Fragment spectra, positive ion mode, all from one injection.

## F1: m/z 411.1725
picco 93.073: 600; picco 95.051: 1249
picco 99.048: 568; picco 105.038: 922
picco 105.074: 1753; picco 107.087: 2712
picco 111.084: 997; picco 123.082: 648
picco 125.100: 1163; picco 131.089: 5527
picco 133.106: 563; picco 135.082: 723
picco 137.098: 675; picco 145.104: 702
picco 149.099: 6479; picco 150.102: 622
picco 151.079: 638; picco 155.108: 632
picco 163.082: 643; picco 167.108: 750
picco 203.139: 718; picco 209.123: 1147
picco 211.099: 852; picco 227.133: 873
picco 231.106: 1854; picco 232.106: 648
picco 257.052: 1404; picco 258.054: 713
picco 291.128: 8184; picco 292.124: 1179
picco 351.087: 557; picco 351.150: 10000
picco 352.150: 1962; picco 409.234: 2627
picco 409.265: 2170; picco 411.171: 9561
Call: Mass differences fit C2H4O2 to 351.150. Low-mass fragments fit 107.087 C8H11+. Retention 4.4 min.

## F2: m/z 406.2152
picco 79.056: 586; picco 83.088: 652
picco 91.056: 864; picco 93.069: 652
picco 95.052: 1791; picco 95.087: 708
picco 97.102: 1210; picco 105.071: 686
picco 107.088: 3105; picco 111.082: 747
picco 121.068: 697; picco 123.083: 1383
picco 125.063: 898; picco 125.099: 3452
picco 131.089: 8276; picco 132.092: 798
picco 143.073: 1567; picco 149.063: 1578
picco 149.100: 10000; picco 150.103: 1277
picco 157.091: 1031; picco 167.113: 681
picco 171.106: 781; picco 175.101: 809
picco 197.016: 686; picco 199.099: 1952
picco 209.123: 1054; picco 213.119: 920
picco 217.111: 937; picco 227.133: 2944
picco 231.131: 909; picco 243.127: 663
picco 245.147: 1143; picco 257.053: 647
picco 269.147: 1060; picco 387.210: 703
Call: Low-mass fragments fit 97.102 C7H13+, 95.087 C7H11+, 79.056 C6H7+. Retention 4.4 min.

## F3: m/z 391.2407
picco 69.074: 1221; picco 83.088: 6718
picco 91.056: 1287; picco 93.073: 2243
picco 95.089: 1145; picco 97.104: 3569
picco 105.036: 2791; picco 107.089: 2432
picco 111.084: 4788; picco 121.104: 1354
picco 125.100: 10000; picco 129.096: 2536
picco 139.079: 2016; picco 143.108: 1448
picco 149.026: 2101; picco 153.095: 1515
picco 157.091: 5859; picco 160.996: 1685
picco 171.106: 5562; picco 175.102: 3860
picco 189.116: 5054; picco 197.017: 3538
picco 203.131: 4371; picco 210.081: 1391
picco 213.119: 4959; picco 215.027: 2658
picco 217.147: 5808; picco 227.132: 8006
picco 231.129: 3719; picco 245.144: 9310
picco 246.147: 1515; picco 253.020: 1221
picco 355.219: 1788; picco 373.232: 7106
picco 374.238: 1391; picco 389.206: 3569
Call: Mass differences fit H2O to 373.232, 2 H2O to 355.219. Retention 4.4 min.

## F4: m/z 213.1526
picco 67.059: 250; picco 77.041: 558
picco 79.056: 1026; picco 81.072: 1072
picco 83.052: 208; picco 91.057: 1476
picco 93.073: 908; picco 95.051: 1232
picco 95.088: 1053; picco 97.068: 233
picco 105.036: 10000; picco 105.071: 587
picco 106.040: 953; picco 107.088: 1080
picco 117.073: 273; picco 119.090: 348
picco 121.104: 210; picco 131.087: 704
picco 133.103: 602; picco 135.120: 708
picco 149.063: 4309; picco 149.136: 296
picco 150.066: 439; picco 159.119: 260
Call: Low-mass fragments fit 95.088 C7H11+, 81.072 C6H9+, 79.056 C6H7+. Retention 4.7 min.

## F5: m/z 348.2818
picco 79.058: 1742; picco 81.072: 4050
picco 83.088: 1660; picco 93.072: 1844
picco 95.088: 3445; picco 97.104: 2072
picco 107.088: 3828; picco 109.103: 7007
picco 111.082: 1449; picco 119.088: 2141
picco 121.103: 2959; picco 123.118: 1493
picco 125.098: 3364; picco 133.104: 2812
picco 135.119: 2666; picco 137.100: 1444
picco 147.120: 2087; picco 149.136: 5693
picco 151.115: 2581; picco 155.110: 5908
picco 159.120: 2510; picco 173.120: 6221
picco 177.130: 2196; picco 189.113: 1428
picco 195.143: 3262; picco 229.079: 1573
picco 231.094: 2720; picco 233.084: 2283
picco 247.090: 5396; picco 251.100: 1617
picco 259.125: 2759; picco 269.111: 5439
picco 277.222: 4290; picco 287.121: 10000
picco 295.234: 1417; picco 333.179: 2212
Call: Low-mass fragments fit 135.119 C10H15+, 123.118 C9H15+, 121.103 C9H13+, 109.103 C8H13+, 81.072 C6H9+. Retention 4.7 min.

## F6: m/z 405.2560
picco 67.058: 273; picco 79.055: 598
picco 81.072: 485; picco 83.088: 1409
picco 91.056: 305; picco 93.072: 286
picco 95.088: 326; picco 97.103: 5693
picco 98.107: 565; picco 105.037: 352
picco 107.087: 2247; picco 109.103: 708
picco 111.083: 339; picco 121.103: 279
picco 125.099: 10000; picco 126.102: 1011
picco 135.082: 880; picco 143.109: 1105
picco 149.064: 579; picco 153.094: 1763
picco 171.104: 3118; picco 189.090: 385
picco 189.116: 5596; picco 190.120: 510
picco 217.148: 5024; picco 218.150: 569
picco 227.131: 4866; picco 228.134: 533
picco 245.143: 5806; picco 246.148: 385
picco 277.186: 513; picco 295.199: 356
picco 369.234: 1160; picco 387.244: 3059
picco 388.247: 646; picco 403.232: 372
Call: Mass differences fit H2O to 387.244, 2 H2O to 369.234. Low-mass fragments fit 109.103 C8H13+, 107.087 C8H11+, 97.103 C7H13+, 83.088 C6H11+, 79.055 C6H7+. Retention 4.7 min.

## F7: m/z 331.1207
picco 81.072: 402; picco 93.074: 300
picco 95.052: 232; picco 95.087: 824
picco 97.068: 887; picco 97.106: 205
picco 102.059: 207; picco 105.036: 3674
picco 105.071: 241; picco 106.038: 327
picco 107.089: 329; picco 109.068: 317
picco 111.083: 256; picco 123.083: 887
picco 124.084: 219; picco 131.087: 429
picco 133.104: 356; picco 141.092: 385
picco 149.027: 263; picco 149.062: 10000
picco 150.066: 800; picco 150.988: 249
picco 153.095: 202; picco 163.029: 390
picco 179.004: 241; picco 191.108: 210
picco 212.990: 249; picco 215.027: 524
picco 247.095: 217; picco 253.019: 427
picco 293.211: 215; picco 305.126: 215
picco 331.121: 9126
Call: Best ion formula, uncertain: C18H19O6+. A better scan would help confirm this. Estimated probability 0.76. Retention 4.8 min.
Annotated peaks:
- 81.072 = C6H9+
- 95.087 = C7H11+
- 131.087 = C10H11+
- 149.062 = C9H9O2+
- 331.121 = precursor

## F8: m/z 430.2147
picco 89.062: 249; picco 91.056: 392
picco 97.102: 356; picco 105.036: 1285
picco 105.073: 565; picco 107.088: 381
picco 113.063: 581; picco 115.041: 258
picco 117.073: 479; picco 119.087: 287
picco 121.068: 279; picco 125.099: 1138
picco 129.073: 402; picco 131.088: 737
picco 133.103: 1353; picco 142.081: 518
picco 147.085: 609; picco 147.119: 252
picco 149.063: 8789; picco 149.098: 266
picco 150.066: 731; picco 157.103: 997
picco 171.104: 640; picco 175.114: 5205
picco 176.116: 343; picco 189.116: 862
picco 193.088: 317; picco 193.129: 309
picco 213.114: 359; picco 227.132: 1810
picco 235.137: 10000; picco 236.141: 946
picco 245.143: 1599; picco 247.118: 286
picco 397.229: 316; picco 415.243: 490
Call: Mass differences fit C8H13NO5 to 227.132. Formula candidates: C23H32N3O3S+ 0.09. Retention 4.8 min.

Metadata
Organism: Homo sapiens
Instrument: maXis
Preparation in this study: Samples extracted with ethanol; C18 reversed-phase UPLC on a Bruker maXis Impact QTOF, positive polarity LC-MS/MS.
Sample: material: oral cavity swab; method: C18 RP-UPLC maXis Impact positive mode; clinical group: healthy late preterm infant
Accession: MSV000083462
